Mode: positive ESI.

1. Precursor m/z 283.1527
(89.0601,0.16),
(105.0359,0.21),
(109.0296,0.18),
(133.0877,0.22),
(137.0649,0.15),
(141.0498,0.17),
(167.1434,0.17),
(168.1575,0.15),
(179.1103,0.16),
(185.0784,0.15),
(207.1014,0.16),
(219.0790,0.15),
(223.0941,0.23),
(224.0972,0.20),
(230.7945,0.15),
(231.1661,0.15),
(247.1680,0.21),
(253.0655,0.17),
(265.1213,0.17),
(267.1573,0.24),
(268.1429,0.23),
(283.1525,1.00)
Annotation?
Ion formula probably C15H23O5+. A better scan would help confirm this. Much of the strong signal is not assigned to this ion. It comes off at 126 s.

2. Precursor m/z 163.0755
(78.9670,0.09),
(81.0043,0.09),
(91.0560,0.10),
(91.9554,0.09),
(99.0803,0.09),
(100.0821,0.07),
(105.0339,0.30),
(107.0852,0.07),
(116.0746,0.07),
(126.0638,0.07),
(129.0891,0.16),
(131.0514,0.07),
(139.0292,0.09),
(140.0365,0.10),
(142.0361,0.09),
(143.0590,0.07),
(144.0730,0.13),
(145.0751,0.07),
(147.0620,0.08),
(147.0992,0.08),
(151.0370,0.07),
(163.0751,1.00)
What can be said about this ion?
Ion formula probably C10H11O2+. It comes off at 128 s.

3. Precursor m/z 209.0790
(91.0522,0.15),
(93.0298,0.08),
(95.0152,0.08),
(95.0505,0.09),
(99.0436,0.30) C5H7O2+ loss of C4H7NaO2,
(105.0328,0.21) C7H5O+ loss of C2H9NaO3,
(105.0727,0.10),
(123.0798,0.09) C8H11O+ loss of CH3NaO3,
(131.0719,0.08),
(137.0068,0.10),
(137.0231,0.11),
(149.0355,0.09),
(149.0590,1.00) C9H9O2+ loss of H5NaO2,
(151.0370,0.08) C6H8NaO3+ loss of C3H6O,
(153.0420,0.08),
(153.0858,0.14),
(165.0658,0.09),
(180.0374,0.09),
(182.0514,0.08),
(191.1445,0.10),
(193.1090,0.09),
(209.0791,0.99) precursor
What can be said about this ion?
Ion formula probably C9H14NaO4+. It comes off at 128 s.

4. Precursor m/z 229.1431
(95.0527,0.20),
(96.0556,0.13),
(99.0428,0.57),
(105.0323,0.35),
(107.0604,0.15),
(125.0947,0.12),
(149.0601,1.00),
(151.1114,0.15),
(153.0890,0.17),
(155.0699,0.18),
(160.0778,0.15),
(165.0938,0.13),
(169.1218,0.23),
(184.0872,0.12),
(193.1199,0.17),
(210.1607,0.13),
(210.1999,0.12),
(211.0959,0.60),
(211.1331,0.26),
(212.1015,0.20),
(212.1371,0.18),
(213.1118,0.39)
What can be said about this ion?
Ion formula probably C12H21O4+. It comes off at 130 s.

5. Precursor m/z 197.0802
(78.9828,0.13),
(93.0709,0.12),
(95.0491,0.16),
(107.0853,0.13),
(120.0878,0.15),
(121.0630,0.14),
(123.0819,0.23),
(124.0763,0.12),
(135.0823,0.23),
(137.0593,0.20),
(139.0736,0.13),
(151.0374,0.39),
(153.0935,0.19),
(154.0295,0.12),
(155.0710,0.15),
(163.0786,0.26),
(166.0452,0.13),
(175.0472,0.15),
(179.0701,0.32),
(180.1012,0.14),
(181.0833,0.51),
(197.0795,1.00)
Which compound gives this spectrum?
Composition C10H13O4+; not identified further. A better scan would help confirm this. Much of the strong signal is not assigned to this ion. It comes off at 130 s.

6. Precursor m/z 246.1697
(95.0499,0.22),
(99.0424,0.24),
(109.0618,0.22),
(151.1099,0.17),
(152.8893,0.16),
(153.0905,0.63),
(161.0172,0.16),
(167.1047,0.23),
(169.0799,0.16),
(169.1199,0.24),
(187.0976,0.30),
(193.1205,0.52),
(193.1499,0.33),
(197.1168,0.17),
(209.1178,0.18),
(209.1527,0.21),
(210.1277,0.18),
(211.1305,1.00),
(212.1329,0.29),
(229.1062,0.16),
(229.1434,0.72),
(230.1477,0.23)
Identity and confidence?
Composition C12H24NO4+; not identified further. Much of the strong signal is not assigned to this ion. It comes off at 134 s.

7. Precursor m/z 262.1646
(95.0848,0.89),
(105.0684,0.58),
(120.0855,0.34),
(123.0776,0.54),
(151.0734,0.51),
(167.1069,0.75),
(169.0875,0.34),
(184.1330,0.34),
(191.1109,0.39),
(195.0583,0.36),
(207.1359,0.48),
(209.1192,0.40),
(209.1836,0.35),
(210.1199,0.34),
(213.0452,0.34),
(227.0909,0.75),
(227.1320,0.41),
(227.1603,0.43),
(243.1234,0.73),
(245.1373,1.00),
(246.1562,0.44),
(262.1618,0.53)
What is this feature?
Ion formula probably C12H24NO5+. Much of the strong signal is not assigned to this ion. It comes off at 135 s.

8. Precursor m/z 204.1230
(95.0851,0.15) C7H11+ loss of C2H7NO4,
(97.0655,0.06) C6H9O+ loss of C3H9NO3,
(103.0429,0.06),
(113.9599,0.05),
(121.1008,0.06),
(123.0810,0.26) C8H11O+ loss of CH7NO3,
(124.0865,0.05),
(125.0948,0.06),
(139.0715,0.05),
(141.0891,0.11),
(151.0748,0.07) C9H11O2+ loss of 2 H2O + NH3,
(155.0206,0.06),
(167.1076,0.06),
(169.0842,0.39),
(171.1066,0.06),
(173.0544,0.05),
(175.0291,0.06),
(176.1142,0.06),
(187.0969,1.00) C9H15O4+ loss of NH3,
(188.0997,0.14),
(189.1135,0.06),
(204.1262,0.12)
Annotation?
Likely formula C9H14O4 ([M+NH4]+, ion C9H18NO4+). A better scan would help confirm this. It comes off at 140 s.

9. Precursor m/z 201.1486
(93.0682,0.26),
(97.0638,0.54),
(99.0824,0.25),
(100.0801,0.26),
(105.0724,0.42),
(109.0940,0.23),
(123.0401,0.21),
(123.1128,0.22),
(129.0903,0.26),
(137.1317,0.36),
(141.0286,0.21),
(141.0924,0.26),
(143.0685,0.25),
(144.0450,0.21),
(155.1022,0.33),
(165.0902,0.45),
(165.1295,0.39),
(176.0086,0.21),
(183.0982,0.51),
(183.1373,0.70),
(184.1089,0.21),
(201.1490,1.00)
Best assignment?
Composition C11H21O3+; not identified further. Much of the strong signal is not assigned to this ion. It comes off at 143 s.

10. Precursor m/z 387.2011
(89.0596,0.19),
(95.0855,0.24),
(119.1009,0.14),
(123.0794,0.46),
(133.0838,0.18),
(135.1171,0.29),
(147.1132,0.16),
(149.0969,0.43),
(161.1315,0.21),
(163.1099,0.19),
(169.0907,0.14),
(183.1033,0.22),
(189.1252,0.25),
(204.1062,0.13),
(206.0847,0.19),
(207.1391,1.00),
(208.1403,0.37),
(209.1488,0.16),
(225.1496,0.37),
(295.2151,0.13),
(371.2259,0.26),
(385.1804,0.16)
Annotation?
Composition C19H31O8+; not identified further. It comes off at 143 s.

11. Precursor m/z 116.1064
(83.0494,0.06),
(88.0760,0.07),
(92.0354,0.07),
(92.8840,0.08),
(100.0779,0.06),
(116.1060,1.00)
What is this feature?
Composition C6H14NO+; not identified further. A better scan would help confirm this. It comes off at 147 s.

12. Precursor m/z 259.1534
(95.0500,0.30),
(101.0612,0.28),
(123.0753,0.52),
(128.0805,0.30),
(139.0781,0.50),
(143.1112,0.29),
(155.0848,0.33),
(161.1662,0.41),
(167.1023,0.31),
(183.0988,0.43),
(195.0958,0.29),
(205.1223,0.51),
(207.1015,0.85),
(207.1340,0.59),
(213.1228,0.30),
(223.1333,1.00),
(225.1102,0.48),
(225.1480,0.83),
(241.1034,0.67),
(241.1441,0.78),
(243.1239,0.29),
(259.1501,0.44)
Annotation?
Ion formula probably C13H23O5+. A better scan would help confirm this. Much of the strong signal is not assigned to this ion. It comes off at 151 s.

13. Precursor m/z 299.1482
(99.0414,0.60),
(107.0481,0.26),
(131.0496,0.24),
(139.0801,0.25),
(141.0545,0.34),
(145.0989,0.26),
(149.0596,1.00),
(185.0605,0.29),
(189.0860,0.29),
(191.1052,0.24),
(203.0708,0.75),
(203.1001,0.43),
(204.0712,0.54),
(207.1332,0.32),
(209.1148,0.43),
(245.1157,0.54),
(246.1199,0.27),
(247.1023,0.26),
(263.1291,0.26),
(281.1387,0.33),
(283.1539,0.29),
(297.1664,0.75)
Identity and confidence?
Ion formula probably C15H23O6+. A better scan would help confirm this. Much of the strong signal is not assigned to this ion. It comes off at 153 s.

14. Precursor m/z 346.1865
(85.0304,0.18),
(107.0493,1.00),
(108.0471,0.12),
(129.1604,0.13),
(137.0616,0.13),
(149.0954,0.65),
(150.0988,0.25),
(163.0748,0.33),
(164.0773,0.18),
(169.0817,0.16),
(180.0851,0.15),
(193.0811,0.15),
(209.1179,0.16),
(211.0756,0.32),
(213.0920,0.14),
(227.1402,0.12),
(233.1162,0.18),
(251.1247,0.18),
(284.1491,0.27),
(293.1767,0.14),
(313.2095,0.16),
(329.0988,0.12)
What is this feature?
Ion formula probably C16H28NO7+. It comes off at 155 s.

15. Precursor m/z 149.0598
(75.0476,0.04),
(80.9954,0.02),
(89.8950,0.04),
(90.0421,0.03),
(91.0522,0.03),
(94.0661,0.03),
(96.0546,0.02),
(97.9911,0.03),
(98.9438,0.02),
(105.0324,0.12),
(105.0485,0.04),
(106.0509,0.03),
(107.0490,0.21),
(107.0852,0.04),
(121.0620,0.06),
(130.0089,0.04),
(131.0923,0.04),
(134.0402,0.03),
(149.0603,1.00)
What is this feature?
Likely formula C9H8O2 ([M+H]+, ion C9H9O2+). It comes off at 156 s.

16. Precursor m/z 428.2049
(101.0611,0.11),
(104.1061,0.48) C5H14NO+,
(133.0479,0.11),
(167.0665,0.11),
(173.0970,0.11) C12H13O+,
(177.1075,0.11),
(184.0735,0.81) C5H15NO4P+,
(185.0780,0.08),
(191.1089,0.09),
(221.1166,0.08) C13H17O3+,
(225.1096,0.10),
(233.1158,0.13) C14H17O3+ loss of C3H18NO6P,
(234.1244,0.08) C10H21NO3P+ loss of C7H14O6,
(241.1025,0.09),
(241.1395,0.10),
(243.0976,0.13),
(249.1080,0.10),
(251.0864,0.10),
(251.1267,0.36) C14H19O4+ loss of C3H16NO5P,
(253.1343,0.09),
(327.2001,0.10),
(428.2042,1.00) precursor
What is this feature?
Probably LPC 9:1;O2, C17H34NO9P, as [M+H]+. A better scan would help confirm this. It comes off at 161 s.

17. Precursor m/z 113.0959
(85.0634,0.07),
(95.0854,1.00) C7H11+ loss of H2O,
(96.0878,0.08),
(113.0965,0.62) precursor
Annotation?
Tentatively 2-methylcyclohexanone, CC1CCCCC1=O (C7H12O, [M+H]+). It comes off at 161 s.
Ranked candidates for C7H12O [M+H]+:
0.54 2-methylcyclohexanone, CC1CCCCC1=O
0.05 4-Heptenal, CCC=CCCC=O
0.05 5-Methyl-5-hexen-2-one, C=C(C)CCC(C)=O
0.05 5-Hepten-2-one, CC=CCCC(C)=O
0.04 4-methylcyclohexanone, CC1CCC(=O)CC1
0.27 something else

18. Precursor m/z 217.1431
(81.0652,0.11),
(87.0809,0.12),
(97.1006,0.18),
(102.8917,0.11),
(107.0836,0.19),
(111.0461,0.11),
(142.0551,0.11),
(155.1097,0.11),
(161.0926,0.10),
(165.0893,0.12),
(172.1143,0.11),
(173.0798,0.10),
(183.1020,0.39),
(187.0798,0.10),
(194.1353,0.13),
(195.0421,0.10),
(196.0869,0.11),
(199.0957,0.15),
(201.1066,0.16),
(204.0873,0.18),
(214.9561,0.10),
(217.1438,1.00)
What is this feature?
Ion formula probably C11H21O4+. A better scan would help confirm this. Much of the strong signal is not assigned to this ion. It comes off at 161 s.

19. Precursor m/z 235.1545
(79.0560,0.06),
(83.0866,0.07) C6H11+ loss of C5H12O5,
(96.0566,0.06),
(97.1006,0.29) C7H13+ loss of C4H10O5,
(99.9907,0.06),
(107.0871,0.17),
(123.0445,0.06) C7H7O2+ loss of C4H16O3,
(125.0958,1.00) C8H13O+ loss of C3H10O4,
(131.0878,0.07),
(143.1056,0.94) C8H15O2+ loss of C3H8O3,
(144.1099,0.16),
(157.0832,0.09),
(174.0810,0.08),
(186.9710,0.07),
(199.1320,0.08) C11H19O3+ loss of 2 H2O,
(201.1197,0.11),
(205.0788,0.08),
(217.1059,0.07),
(217.1440,0.70) C11H21O4+ loss of H2O,
(217.1696,0.12),
(218.1489,0.15),
(219.1022,0.18)
Which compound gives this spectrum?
A weak lead: MG 8:0;O, C11H22O5, [M+H]+. It comes off at 163 s.

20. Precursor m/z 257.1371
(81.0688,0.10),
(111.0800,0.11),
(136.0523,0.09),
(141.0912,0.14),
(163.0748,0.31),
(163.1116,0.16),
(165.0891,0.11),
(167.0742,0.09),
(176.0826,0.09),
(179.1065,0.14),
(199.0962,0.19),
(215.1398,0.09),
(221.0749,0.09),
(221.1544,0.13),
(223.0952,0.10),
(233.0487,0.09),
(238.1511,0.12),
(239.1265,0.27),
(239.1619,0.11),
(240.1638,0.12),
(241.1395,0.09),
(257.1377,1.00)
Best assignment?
Mass differences fit H2O to 239.1265. Formula candidates: C11H22NaO5+, score 0.20. It comes off at 163 s.

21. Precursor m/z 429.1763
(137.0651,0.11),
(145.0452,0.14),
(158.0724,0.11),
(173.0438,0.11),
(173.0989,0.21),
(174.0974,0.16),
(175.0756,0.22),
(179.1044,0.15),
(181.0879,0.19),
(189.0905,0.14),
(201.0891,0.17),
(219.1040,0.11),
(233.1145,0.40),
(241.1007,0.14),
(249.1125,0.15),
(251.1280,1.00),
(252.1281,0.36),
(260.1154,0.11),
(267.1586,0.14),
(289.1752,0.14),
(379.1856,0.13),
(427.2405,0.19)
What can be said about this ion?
Mass differences fit C6H12O6 to 249.1125. It comes off at 167 s.

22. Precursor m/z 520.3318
(89.0600,0.21) C4H9O2+ from *CCOCCO,
(133.0849,0.57) C6H13O3+ from *CCOCCOCCO,
(143.1078,0.13),
(177.1138,0.14) C11H15NO+•,
(181.0494,0.12) C9H9O4+,
(203.1079,0.09) C13H15O2+,
(204.0950,0.09),
(212.1124,0.09) C7H18NO6+,
(219.1006,0.39) C13H15O3+,
(237.1121,0.18) C13H17O4+,
(265.1442,0.10) C15H21O4+,
(267.1591,0.11) C15H23O4+,
(279.1184,0.19),
(281.1346,0.35),
(281.1781,0.08),
(311.1879,0.08),
(337.1105,0.10),
(340.3679,0.08),
(503.3041,1.00) C22H47O12+ loss of NH3,
(504.3107,0.22),
(505.3115,0.10),
(520.3306,0.95) precursor
Which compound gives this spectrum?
Likely undecaethylene glycol, OCCOCCOCCOCCOCCOCCOCCOCCOCCOCCOCCO (C22H46O12, [M+NH4]+). It comes off at 169 s.
Ranked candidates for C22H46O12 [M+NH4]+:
0.83 undecaethylene glycol, OCCOCCOCCOCCOCCOCCOCCOCCOCCOCCOCCO
0.17 something else

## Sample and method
Organism: Homo sapiens
Acquired on: maXis
Preparation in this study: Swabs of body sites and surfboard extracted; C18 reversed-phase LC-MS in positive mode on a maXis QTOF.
Study design: Skin and surface swab metabolomics of surfers sampled, covering body sites and the surfboard. The design compares body site and surfboard across volunteers.
Material: surfboard surface swab
Method: C18 reversed phase, positive mode, maXis
Study: Surferbiome Ireland
Tags: surfer, american gut
